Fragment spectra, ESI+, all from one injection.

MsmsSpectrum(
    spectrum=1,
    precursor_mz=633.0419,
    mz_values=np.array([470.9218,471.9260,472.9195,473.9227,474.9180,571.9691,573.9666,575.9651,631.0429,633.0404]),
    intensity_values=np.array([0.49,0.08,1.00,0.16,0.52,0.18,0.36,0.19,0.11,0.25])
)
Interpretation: Likely inorganic or metal-containing ion. (p = 0.80). RT 4.1 min.

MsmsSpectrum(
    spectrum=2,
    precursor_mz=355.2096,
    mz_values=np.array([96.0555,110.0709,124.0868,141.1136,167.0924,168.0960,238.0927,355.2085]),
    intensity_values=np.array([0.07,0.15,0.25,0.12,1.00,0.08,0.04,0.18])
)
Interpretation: Small ions: 141.1136 C6H13N4+, 124.0868 C6H10N3+, 110.0709 C5H8N3+, 96.0555 C4H6N3+. Formula candidates: C15H27N6O4+, score 0.09. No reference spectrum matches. RT 4.1 min.

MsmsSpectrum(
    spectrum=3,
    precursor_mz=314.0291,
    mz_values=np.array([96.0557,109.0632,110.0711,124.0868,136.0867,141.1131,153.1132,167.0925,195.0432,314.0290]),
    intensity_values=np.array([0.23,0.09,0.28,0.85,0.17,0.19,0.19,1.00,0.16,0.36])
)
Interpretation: Small ions: 110.0711 C5H8N3+, 96.0557 C4H6N3+. Often a marker: 110.0711 (histidine immonium); isomers are possible. No confident formula. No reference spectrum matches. RT 4.2 min.

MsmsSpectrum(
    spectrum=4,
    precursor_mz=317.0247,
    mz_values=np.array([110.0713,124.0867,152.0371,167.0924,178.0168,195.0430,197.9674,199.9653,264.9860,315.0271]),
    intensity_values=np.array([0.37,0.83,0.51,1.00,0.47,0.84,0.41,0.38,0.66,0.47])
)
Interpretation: Small ions: 110.0713 C5H8N3+. Often a marker: 110.0713 (histidine immonium); isomers are possible. No confident formula. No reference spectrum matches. RT 4.2 min.

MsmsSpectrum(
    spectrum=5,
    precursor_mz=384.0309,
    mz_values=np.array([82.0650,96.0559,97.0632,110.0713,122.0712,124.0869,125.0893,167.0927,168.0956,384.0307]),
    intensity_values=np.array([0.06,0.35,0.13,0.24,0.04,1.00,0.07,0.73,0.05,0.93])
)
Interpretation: Small ions: 124.0869 C6H10N3+, 110.0713 C5H8N3+, 82.0650 C5H8N+. Often a marker: 110.0713 (histidine immonium); isomers are possible. No confident formula. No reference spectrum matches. RT 4.2 min.

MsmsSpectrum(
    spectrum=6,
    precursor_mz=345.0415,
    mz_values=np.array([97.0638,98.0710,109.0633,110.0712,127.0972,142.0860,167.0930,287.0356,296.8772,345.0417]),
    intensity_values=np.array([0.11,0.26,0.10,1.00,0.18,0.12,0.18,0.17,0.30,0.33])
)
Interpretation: Small ions: 142.0860 C7H12NO2+, 127.0972 C5H11N4+, 110.0712 C5H8N3+, 98.0710 C4H8N3+. Often a marker: 110.0712 (histidine immonium); isomers are possible. No confident formula. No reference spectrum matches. RT 4.2 min.

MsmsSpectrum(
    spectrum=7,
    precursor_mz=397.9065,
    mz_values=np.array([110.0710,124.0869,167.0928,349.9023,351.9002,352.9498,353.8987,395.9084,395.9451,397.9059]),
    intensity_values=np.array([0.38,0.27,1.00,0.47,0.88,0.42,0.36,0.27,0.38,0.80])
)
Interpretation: Neutral losses: CH2O2 to 351.9002, CH4S to 349.9023. Small ions: 124.0869 C6H10N3+, 110.0710 C5H8N3+. Often a marker: 110.0710 (histidine immonium); isomers are possible. No confident formula. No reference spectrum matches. RT 4.2 min.

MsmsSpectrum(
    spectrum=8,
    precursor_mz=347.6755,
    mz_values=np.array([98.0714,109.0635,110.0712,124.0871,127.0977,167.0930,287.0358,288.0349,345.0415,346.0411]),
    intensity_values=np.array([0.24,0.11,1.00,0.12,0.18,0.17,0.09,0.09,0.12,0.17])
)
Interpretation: Small ions: 127.0977 C5H11N4+, 110.0712 C5H8N3+, 98.0714 C4H8N3+. Often a marker: 110.0712 (histidine immonium); isomers are possible. No confident formula. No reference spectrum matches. RT 4.2 min.

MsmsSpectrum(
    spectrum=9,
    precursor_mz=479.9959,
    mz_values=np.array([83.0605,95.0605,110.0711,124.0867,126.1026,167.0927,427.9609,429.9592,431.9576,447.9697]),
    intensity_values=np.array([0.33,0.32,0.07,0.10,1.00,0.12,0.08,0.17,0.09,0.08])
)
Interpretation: Small ions: 126.1026 C6H12N3+, 124.0867 C6H10N3+, 110.0711 C5H8N3+, 95.0605 C5H7N2+, 83.0605 C4H7N2+. No confident formula. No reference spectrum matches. RT 4.2 min.

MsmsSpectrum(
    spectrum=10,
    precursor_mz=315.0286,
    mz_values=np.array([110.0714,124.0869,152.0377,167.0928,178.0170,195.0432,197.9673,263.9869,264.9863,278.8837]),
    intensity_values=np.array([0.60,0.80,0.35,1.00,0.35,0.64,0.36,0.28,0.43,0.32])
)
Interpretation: Small ions: 110.0714 C5H8N3+. Often a marker: 110.0714 (histidine immonium); isomers are possible. No confident formula. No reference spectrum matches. RT 4.2 min.

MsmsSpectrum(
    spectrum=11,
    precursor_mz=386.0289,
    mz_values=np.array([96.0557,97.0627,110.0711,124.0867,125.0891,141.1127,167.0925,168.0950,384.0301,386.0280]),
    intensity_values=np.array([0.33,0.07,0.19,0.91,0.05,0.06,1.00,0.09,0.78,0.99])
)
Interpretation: Small ions: 141.1127 C6H13N4+, 124.0867 C6H10N3+, 110.0711 C5H8N3+, 96.0557 C4H6N3+. Often a marker: 110.0711 (histidine immonium); isomers are possible. No confident formula. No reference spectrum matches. RT 4.3 min.

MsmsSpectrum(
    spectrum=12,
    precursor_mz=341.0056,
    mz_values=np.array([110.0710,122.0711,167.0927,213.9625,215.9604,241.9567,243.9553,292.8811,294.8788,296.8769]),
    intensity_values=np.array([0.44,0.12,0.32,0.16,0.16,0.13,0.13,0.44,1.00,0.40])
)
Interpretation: Small ions: 122.0711 C6H8N3+, 110.0710 C5H8N3+. Often a marker: 110.0710 (histidine immonium); isomers are possible. No confident formula. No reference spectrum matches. RT 4.3 min.

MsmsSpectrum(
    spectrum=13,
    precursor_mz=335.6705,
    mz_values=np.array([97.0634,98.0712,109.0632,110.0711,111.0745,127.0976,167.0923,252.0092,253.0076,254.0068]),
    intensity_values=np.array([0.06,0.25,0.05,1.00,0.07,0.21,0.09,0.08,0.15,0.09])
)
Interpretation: Small ions: 127.0976 C5H11N4+, 110.0711 C5H8N3+, 98.0712 C4H8N3+. Often a marker: 110.0711 (histidine immonium); isomers are possible. No confident formula. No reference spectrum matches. RT 4.3 min.

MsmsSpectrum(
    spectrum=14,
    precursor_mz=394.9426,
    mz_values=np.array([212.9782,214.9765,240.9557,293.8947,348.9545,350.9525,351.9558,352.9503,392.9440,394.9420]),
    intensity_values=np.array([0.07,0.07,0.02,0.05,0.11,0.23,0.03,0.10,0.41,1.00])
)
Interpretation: Likely inorganic or metal-containing ion. (p = 0.80). RT 4.3 min.

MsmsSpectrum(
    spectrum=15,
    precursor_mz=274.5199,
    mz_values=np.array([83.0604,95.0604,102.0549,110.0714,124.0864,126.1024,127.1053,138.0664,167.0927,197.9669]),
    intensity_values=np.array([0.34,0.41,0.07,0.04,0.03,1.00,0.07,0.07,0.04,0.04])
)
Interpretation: No confident formula. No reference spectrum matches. RT 4.3 min.

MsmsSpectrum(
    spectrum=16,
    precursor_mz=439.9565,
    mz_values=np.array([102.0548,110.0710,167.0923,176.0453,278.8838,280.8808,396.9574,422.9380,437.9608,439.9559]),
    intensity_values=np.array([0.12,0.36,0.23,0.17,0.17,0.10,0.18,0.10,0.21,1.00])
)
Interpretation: Small ions: 110.0710 C5H8N3+, 102.0548 C4H8NO2+. Often a marker: 110.0710 (histidine immonium); isomers are possible. No confident formula. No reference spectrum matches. RT 4.3 min.

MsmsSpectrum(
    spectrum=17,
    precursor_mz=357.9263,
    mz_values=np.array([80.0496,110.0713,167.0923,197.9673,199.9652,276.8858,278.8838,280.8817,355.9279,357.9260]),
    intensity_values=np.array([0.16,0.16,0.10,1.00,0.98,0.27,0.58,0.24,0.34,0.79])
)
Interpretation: Likely inorganic or metal-containing ion. (p = 0.80). RT 4.3 min.

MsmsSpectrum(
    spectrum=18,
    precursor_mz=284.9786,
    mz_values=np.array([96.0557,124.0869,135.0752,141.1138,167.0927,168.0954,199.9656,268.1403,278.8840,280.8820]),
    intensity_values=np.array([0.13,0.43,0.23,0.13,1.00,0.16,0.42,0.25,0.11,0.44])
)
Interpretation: No confident formula. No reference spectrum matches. RT 4.3 min.

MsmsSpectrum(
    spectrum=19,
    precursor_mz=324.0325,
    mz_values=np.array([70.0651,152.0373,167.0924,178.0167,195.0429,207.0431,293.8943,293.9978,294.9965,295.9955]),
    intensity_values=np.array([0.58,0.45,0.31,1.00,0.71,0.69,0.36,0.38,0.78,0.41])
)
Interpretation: Small ions: 70.0651 C4H8N+. Often a marker: 70.0651 (proline immonium); isomers are possible. No confident formula. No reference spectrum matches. RT 4.3 min.

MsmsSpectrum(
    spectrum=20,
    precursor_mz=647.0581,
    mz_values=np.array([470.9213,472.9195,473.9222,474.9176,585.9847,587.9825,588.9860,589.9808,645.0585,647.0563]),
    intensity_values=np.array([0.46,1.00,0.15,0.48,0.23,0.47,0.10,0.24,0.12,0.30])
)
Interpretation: Likely inorganic or metal-containing ion. (p = 0.80). RT 4.3 min.

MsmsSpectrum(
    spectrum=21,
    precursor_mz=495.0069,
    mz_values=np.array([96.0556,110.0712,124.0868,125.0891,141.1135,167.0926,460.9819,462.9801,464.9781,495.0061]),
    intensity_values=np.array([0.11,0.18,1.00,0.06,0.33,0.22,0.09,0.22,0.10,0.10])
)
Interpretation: Neutral losses: CH4O to 462.9801. Small ions: 141.1135 C6H13N4+, 124.0868 C6H10N3+, 110.0712 C5H8N3+, 96.0556 C4H6N3+. Often a marker: 110.0712 (histidine immonium); isomers are possible. No confident formula. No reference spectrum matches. RT 4.3 min.

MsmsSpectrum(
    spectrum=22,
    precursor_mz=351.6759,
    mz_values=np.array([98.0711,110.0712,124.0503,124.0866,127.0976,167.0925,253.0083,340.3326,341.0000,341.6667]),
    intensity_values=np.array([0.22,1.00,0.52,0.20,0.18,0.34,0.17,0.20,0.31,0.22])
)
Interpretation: Small ions: 127.0976 C5H11N4+, 124.0866 C6H10N3+, 124.0503 C5H6N3O+, 110.0712 C5H8N3+, 98.0711 C4H8N3+. Often a marker: 110.0712 (histidine immonium); isomers are possible. No confident formula. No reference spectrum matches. RT 4.4 min.

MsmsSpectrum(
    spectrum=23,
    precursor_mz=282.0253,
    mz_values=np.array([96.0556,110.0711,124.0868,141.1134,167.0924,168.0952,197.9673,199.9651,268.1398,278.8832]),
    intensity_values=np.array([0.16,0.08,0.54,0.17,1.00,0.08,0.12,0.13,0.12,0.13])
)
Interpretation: No confident formula. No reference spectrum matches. RT 4.4 min.

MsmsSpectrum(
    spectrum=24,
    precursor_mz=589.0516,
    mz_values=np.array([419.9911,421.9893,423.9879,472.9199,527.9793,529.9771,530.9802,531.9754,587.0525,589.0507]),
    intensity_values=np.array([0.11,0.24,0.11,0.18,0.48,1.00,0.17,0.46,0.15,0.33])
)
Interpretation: Likely inorganic or metal-containing ion. (p = 0.80). RT 4.4 min.

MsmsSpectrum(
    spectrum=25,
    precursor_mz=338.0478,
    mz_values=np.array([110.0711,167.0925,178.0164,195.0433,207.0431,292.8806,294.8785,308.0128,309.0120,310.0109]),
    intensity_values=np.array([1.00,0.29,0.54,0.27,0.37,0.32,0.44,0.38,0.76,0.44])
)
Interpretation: Small ions: 110.0711 C5H8N3+. Often a marker: 110.0711 (histidine immonium); isomers are possible. No confident formula. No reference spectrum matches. RT 4.4 min.

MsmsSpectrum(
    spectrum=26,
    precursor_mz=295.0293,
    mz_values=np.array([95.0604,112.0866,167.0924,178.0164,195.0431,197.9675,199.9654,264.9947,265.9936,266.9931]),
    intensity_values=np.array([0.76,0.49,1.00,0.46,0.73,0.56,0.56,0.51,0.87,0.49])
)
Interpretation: No confident formula. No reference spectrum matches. RT 4.4 min.

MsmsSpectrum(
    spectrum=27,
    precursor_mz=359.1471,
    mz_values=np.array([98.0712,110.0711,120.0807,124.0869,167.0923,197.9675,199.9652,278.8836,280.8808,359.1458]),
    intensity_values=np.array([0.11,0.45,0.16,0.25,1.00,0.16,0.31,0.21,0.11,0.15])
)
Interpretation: Small ions: 124.0869 C6H10N3+, 120.0807 C8H10N+, 110.0711 C5H8N3+, 98.0712 C4H8N3+. Often a marker: 120.0807 (phenylalanine immonium), 110.0711 (histidine immonium); isomers are possible. No confident formula. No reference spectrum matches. RT 4.5 min.

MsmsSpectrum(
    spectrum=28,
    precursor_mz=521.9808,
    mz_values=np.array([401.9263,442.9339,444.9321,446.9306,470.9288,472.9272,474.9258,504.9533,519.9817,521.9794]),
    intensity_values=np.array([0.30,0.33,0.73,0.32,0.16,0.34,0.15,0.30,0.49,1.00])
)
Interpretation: Likely inorganic or metal-containing ion. (p = 0.80). RT 4.5 min.

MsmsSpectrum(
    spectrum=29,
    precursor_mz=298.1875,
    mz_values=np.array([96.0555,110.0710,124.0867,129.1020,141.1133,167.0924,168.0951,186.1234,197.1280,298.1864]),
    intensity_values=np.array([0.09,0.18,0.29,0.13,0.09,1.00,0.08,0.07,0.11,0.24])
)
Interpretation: Tentative composition C13H24N5O3+. Class: Carboxylic acids and derivatives. (p = 0.62). RT 4.5 min.
Peaks: 96.0555 = C4H6N3+; 110.0710 = C5H8N3+; 124.0867 = C6H10N3+; 129.1020 = C6H13N2O+; 141.1133 = C6H13N4+; 186.1234 = C8H16N3O2+; 197.1280 = C10H17N2O2+; 298.1864 = C13H24N5O3+ (precursor)

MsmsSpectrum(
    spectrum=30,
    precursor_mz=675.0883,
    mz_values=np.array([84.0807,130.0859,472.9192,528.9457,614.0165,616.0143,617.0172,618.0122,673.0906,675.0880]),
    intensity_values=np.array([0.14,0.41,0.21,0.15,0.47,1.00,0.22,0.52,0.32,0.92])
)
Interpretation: Neutral losses: C3H9N to 616.0143. Small ions: 130.0859 C6H12NO2+, 84.0807 C5H10N+. No confident formula. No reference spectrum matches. RT 4.5 min.

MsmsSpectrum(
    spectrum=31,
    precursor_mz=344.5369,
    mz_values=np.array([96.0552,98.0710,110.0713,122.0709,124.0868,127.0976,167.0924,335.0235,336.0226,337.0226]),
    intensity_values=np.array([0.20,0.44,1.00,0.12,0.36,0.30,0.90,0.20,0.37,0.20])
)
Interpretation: Small ions: 127.0976 C5H11N4+, 124.0868 C6H10N3+, 122.0709 C6H8N3+, 110.0713 C5H8N3+, 98.0710 C4H8N3+, 96.0552 C4H6N3+. Often a marker: 110.0713 (histidine immonium); isomers are possible. No confident formula. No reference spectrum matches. RT 4.5 min.

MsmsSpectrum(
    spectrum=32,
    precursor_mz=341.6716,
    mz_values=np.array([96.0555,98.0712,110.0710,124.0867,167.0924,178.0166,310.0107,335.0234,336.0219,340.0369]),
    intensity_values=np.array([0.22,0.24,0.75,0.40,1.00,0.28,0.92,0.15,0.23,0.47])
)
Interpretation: Small ions: 124.0867 C6H10N3+, 110.0710 C5H8N3+, 98.0712 C4H8N3+, 96.0555 C4H6N3+. Often a marker: 110.0710 (histidine immonium); isomers are possible. No confident formula. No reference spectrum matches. RT 4.5 min.

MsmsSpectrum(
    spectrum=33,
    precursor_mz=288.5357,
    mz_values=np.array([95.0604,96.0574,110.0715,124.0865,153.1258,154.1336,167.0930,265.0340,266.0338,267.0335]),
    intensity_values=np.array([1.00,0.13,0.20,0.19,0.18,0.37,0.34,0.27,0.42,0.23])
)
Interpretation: No confident formula. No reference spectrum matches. RT 4.5 min.

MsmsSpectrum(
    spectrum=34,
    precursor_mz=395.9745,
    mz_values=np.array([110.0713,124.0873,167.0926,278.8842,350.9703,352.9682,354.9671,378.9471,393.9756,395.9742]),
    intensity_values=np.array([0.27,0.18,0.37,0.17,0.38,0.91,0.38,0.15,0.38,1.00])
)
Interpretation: Neutral losses: NH3 to 378.9471, HNCO to 352.9682. Small ions: 110.0713 C5H8N3+. Often a marker: 110.0713 (histidine immonium); isomers are possible. No confident formula. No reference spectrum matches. RT 4.6 min.

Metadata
Organism: Suberea (sponge)
Study design: Marine sponges of many genera from several tropical locations were profiled by LC-MS/MS to study bromotyrosine alkaloids and their link to the microbiome. The design is observational, comparing sponge genera, with technical replicate injections per specimen.
This injection: method: C18 reversed phase, positive ESI, Bruker ImpactII Qq-TOF; setting: Solomon Islands; extract: dichloromethane-methanol (1:1); material: frozen sponge tissue
Project: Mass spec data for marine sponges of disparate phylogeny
